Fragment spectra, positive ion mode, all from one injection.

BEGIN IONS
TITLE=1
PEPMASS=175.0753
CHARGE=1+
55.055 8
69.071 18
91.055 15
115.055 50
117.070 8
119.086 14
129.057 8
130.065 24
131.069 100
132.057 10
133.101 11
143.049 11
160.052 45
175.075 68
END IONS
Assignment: The ion is C11H11O2+. A better scan would help confirm this. tR 457 s.

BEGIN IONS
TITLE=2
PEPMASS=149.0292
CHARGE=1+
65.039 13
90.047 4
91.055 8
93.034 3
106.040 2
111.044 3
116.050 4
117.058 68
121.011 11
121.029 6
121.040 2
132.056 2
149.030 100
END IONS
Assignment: Fragments with one fitting formula: 116.050 C8H6N+. tR 458 s.

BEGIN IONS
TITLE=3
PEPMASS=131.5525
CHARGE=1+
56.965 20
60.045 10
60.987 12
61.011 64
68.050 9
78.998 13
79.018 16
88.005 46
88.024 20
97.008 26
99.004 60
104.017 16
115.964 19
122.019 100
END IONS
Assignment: Not annotated. tR 469 s.

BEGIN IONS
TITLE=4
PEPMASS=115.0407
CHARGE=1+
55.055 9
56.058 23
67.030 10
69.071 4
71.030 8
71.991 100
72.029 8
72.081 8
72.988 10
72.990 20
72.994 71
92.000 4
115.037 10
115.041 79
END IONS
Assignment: The ion is C5H8NS+. What was isolated is the M+1 isotope of that ion. tR 566 s.

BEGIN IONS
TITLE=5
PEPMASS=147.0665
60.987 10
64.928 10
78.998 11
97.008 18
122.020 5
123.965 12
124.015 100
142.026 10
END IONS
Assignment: Ion formula probably C6H12NOS+. What was isolated is the M+1 isotope of that ion. tR 648 s.

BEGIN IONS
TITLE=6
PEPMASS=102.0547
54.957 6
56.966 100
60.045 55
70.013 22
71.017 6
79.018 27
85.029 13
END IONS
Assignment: Ion formula probably C4H8NO2+. Much of the strong signal is not assigned to this ion. tR 738 s.

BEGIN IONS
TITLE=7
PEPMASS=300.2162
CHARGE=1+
55.055 13 C4H7+
56.050 13 C3H6N+
57.071 18 C4H9+
60.045 100 C2H6NO+
67.055 10 C5H7+
69.071 11 C5H9+
75.106 8
81.070 14 C6H9+
93.071 7 C7H9+
95.086 25 C7H11+
97.053 11
220.941 11
270.279 12
282.279 37
END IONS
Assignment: Ion C16H30NO4+, likely [M+H]+ of C16H29NO4; structure open. tR 775 s.

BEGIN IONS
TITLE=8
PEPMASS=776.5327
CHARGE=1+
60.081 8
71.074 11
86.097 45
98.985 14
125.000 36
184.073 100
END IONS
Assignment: Fragments with one fitting formula: 86.097 C5H12N+, 60.081 C3H10N+. tR 921 s.

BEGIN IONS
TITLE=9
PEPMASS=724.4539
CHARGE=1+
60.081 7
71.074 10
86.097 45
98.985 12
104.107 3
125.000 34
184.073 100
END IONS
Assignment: Formula candidates: C39H67NO9P+, score 0.56. Top candidate: [M+H]+ of C39H66NO9P. Under C39H67NO9P+: fragments: 184.073 C5H15NO4P+, 125.000 C2H6O4P+, 98.985 H4O4P+, 86.097 C5H12N+, 60.081 C3H10N+. tR 950 s.

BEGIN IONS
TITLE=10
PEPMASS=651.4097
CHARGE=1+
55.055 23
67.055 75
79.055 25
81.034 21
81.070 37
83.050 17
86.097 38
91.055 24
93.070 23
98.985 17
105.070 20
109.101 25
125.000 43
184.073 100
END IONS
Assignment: Fragments with one fitting formula: 109.101 C8H13+, 105.070 C8H9+, 93.070 C7H9+, 91.055 C7H7+, 86.097 C5H12N+, 83.050 C5H7O+, 81.070 C6H9+, 81.034 C5H5O+, 79.055 C6H7+, 67.055 C5H7+, 55.055 C4H7+. tR 983 s.

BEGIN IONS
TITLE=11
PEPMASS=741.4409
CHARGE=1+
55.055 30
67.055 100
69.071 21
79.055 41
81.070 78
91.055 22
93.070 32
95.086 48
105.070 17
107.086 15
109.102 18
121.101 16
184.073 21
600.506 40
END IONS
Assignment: Formula candidates: C39H65O13+, score 0.59. Top candidate: [M+H]+ of C39H64O13. Under C39H65O13+: peaks explained: 121.101 C9H13+, 109.102 C8H13+, 107.086 C8H11+, 105.070 C8H9+, 95.086 C7H11+, 93.070 C7H9+, 91.055 C7H7+, 81.070 C6H9+, 79.055 C6H7+, 69.071 C5H9+, 67.055 C5H7+, 55.055 C4H7+. tR 994 s.

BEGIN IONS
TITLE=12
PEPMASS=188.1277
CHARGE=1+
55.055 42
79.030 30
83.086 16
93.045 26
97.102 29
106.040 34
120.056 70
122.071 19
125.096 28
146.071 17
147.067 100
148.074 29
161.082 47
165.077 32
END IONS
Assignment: Ion formula probably C9H18NO3+. This spectrum alone may not be enough to confirm it. tR 1059 s.

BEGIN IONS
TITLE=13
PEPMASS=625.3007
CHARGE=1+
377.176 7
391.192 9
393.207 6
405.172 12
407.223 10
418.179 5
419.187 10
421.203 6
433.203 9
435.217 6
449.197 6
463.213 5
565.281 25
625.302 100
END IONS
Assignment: Neutral losses: C2H4O2 to 565.281. Formula candidates: C35H45O10+, score 0.80. Top candidate: [M+H]+ of C35H44O10. Under C35H45O10+: fragment formulas: 565.281 C33H41O8+, 463.213 C28H31O6+, 449.197 C27H29O6+, 435.217 C27H31O5+, 433.203 C27H29O5+, 421.203 C26H29O5+, 419.187 C26H27O5+, 407.223 C26H31O4+, 405.172 C25H25O5+, 393.207 C25H29O4+, 391.192 C25H27O4+, 377.176 C24H25O4+. tR 1072 s.

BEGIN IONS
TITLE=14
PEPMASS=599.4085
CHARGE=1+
79.055 23 C6H7+
81.070 22 C6H9+
91.055 39 C7H7+
93.070 30 C7H9+
105.070 51 C8H9+
119.086 46 C9H11+
142.078 26 C11H10+•
143.086 24 C11H11+
145.101 24 C11H13+
147.080 30 C10H11O+
157.101 24 C12H13+
165.091 75 C10H13O2+
203.143 32 C14H19O+
221.154 100
END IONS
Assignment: The ion is C40H55O4+. Likely class: Prenol lipids. tR 1233 s.

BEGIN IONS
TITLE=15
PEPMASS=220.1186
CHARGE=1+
56.050 18 C3H6N+
81.045 18 C4H5N2+
83.061 16 C4H7N2+
95.061 28 C5H7N2+
96.056 19 C4H6N3+
110.072 28 C5H8N3+
120.056 28 C6H6N3+
124.087 21 C6H10N3+
136.087 23 C7H10N3+
137.082 69 C6H9N4+
161.082 30 C8H9N4+
178.109 100 C8H12N5+
179.093 52 C8H11N4O+
220.119 43 C10H14N5O+ precursor
END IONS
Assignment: Ion formula probably C10H14N5O+. tR 1337 s.

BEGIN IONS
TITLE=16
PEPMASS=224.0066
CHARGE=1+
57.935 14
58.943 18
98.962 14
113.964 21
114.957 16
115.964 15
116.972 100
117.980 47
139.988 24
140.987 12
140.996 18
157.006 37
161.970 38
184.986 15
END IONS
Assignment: Reads as inorganic or metal-containing ion. tR 1363 s.

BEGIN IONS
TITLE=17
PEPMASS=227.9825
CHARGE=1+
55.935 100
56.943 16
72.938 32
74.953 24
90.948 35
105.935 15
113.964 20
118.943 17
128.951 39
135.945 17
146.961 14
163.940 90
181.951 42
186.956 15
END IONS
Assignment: Reads as inorganic or metal-containing ion. tR 1443 s.

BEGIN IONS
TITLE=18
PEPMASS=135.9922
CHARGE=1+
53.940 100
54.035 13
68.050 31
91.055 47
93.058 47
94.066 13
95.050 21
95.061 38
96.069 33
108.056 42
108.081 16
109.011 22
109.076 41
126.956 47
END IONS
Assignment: Not annotated. tR 1450 s.

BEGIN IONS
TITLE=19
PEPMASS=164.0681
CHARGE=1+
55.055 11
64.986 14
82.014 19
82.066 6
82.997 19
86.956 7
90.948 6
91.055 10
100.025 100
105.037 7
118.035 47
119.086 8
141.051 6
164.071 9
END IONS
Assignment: Fragments with one fitting formula: 82.066 C5H8N+, 55.055 C4H7+. tR 1489 s.

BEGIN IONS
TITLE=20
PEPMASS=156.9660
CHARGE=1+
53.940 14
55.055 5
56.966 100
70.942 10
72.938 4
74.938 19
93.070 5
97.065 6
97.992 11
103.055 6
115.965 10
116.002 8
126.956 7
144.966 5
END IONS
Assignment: Reads as inorganic or metal-containing ion. tR 1500 s.

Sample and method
Source: Arabidopsis thaliana
Acquired on: Q Exactive
Study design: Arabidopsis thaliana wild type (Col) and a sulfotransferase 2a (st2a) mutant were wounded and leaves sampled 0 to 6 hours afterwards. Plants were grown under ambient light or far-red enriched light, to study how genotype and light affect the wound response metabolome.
Genotype: sulfotransferase 2a mutant
Method: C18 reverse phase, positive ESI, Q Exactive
Treatment: wounding
Time: 3 h after wounding
Material: leaves
Extract: methanol-water (1:1)
Setting: ambient light
Project: Athaliana WT mutant 0-6h positive mode
